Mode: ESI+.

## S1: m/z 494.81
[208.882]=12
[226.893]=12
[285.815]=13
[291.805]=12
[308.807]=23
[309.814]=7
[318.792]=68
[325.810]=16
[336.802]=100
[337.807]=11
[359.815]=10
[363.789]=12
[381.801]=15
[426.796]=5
Likely inorganic or metal-containing ion. Estimated probability 0.80. Retention 11.0 min.

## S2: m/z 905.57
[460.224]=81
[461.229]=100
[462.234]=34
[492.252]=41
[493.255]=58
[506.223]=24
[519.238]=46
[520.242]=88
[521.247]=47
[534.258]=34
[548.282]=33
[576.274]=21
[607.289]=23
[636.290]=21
Ion formula probably C55H75N4O7+. What was isolated is the M+2 isotope of that ion. Estimated probability 0.64. Retention 11.0 min.

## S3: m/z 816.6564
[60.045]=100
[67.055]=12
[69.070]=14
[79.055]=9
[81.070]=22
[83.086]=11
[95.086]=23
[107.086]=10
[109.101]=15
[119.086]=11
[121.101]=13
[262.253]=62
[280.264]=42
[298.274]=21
By mass alone: 119.086 C9H11+, 109.101 C8H13+, 107.086 C8H11+, 95.086 C7H11+, 83.086 C6H11+, 81.070 C6H9+, 79.055 C6H7+, 69.070 C5H9+, 67.055 C5H7+, 60.045 C2H6NO+. Retention 10.9 min.

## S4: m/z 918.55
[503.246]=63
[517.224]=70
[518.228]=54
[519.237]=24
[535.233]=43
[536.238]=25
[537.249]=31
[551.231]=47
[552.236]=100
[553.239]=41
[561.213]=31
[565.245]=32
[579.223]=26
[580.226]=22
Ion formula probably C55H73N4O8+. Likely class: Tetrapyrroles and derivatives. What was isolated is the M+1 isotope of that ion. Estimated probability 0.68. Retention 10.9 min.

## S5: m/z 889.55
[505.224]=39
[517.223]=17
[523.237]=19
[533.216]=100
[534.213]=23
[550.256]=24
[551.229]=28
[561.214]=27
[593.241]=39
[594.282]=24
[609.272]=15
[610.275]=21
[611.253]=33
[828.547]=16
No annotation. Retention 11.0 min.

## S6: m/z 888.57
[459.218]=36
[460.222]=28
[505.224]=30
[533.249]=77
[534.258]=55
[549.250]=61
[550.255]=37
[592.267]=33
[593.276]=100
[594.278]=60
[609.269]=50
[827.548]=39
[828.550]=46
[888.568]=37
Likely formula C55H74N4O6 ([M+H]+, ion C55H75N4O6+). Likely class: Tetrapyrroles and derivatives. What was isolated is the M+1 isotope of that ion. Estimated probability 0.80. Retention 11.0 min.

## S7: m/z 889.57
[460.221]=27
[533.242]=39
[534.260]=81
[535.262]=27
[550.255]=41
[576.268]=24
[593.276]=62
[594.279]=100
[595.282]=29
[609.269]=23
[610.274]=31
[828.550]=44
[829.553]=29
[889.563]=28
No annotation. Retention 11.0 min.

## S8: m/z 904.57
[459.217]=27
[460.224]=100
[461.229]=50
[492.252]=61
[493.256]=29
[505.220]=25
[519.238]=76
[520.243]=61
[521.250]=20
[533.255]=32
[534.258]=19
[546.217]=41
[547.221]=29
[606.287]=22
Ion formula probably C55H75N4O7+. What was isolated is the M+1 isotope of that ion. Estimated probability 0.62. Retention 11.0 min.

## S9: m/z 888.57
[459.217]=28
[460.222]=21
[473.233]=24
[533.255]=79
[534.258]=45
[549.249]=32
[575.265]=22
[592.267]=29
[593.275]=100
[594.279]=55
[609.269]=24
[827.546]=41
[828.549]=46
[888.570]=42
Ion formula probably C55H75N4O6+. What was isolated is the M+1 isotope of that ion. Estimated probability 0.70. Retention 10.9 min.

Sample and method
Species: Euphorbiaceae
Instrument: Q-Exactive Plus
Preparation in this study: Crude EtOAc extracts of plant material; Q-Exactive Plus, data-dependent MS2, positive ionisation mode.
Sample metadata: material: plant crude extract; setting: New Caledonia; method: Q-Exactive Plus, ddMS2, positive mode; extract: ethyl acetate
Study: New Caledonian Euphorbiaceae part1
Accession: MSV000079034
